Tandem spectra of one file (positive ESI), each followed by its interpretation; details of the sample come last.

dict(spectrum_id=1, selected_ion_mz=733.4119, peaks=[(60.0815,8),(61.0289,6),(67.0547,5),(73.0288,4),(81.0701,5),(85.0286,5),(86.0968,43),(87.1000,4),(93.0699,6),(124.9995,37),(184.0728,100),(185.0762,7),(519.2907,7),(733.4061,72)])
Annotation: Small ions: 93.0699 C7H9+, 86.0968 C5H12N+, 85.0286 C4H5O2+, 61.0289 C2H5O2+. CE 27.5.

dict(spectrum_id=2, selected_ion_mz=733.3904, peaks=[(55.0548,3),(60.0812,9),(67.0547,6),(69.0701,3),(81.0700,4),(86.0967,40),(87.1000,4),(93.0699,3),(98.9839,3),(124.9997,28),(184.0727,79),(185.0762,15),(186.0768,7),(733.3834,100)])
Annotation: Small ions: 86.0967 C5H12N+, 81.0700 C6H9+, 67.0547 C5H7+, 60.0812 C3H10N+. CE 27.5.

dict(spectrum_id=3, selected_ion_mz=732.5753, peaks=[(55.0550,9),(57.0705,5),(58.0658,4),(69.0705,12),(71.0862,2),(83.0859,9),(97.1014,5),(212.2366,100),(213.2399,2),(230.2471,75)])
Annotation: Formula candidates: C44H78NO7+, score 0.77. Top candidate: [M+H]+ of C44H77NO7. If C44H78NO7+: peaks explained: 230.2471 C14H32NO+, 212.2366 C14H30N+, 97.1014 C7H13+, 83.0859 C6H11+, 69.0705 C5H9+, 58.0658 C3H8N+, 57.0705 C4H9+, 55.0550 C4H7+. CE 27.5.

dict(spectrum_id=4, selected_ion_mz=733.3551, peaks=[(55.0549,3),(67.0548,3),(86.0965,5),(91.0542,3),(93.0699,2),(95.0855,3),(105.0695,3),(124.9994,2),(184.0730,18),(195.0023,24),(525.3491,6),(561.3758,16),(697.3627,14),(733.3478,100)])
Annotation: Small ions: 105.0695 C8H9+, 95.0855 C7H11+, 93.0699 C7H9+, 91.0542 C7H7+, 86.0965 C5H12N+. CE 27.5.

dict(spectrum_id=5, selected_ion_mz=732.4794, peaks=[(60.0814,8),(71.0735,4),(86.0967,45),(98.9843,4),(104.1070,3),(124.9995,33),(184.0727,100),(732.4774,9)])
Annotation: Formula candidates: C38H71NO10P+, score 0.77. Top candidate: [M+H]+ of C38H70NO10P. If C38H71NO10P+: fragments: 184.0727 C5H15NO4P+, 124.9995 C2H6O4P+, 86.0967 C5H12N+, 60.0814 C3H10N+. CE 27.5.

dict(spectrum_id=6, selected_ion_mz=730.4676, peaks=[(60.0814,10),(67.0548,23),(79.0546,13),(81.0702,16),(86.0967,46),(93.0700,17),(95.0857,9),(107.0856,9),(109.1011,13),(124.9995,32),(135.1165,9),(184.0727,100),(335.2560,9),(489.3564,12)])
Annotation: Small ions: 135.1165 C10H15+, 109.1011 C8H13+, 107.0856 C8H11+, 95.0857 C7H11+, 93.0700 C7H9+, 86.0967 C5H12N+, 81.0702 C6H9+, 79.0546 C6H7+. CE 27.5.

dict(spectrum_id=7, selected_ion_mz=730.5661, peaks=[(57.0706,50,"C4H9+"),(69.0703,5,"C5H9+"),(71.0861,35,"C5H11+"),(73.0651,10,"C4H9O+"),(85.1018,19,"C6H13+"),(86.0967,10),(87.0443,5,"C4H7O2+"),(89.0600,100,"C4H9O2+"),(133.0853,36,"C6H13O3+"),(177.1114,13,"C8H17O4+"),(184.0719,19,"C9H12O4+•"),(299.2927,5),(713.5331,5),(730.5555,11)])
Annotation: Tentative composition C37H80NO12+. Estimated probability 0.58. CE 27.5.
Structure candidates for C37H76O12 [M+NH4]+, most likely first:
  CCCCCCCCCCCCCCCOCCOCCOCCOCCOCCOCCOCCOCCOCCOCCOCCO (0.50)
  other (0.50)

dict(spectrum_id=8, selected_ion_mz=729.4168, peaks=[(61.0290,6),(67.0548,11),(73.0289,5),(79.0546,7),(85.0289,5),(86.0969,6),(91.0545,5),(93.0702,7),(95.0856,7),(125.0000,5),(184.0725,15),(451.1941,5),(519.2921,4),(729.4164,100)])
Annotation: Small ions: 95.0856 C7H11+, 93.0702 C7H9+, 91.0545 C7H7+, 86.0969 C5H12N+, 85.0289 C4H5O2+, 79.0546 C6H7+, 73.0289 C3H5O2+. CE 27.5.

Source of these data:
Species named by the depositors: Nerium oleander
MS platform: Q Exactive
Project: Reference metabolome of Nerium oleander, several tissues, redundant spectra removed
